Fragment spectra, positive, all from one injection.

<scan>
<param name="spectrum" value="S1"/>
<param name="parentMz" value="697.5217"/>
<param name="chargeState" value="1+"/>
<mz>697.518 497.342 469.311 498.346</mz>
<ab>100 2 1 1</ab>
<label>"precursor" "C26H50NaO7+" "C24H46NaO7+" ""</label>
</scan>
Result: Likely formula C38H74O9 ([M+Na]+, ion C38H74NaO9+). A better scan would help confirm this. (p = 0.74). It comes off at 768 s.
Possible structures for C38H74O9 [M+Na]+ (probability): CCCCCCCCCCCCCC(=O)OCCOCCOCCOCCOCCOCCOC(=O)CCCCCCCCCCC (in silico) 0.09; CCCCCCCCCCCCCC(=O)OCC(COC(COCCO)COCCO)OC(=O)CCCCCCCCCCCCC 0.03; none of these 0.88

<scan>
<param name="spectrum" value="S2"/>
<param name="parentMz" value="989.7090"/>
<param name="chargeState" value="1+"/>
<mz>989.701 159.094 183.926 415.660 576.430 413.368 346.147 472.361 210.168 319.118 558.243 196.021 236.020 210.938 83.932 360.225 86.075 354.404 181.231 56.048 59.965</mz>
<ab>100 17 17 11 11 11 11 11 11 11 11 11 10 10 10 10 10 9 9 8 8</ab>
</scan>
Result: Best ion formula, uncertain: C52H102NaO15+. This ion alone may not settle the call. It comes off at 793 s.

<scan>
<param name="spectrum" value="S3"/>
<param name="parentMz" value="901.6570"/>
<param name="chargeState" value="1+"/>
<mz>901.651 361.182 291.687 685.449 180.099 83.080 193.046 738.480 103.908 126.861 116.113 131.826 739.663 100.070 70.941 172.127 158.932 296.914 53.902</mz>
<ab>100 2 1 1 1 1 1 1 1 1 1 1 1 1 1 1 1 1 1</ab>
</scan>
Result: Best ion formula, uncertain: C48H94NaO13+. This ion alone may not settle the call. It comes off at 804 s.

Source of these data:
Source given for the study: environmental samples
Instrument: LTQ Orbitrap Elite
Sample: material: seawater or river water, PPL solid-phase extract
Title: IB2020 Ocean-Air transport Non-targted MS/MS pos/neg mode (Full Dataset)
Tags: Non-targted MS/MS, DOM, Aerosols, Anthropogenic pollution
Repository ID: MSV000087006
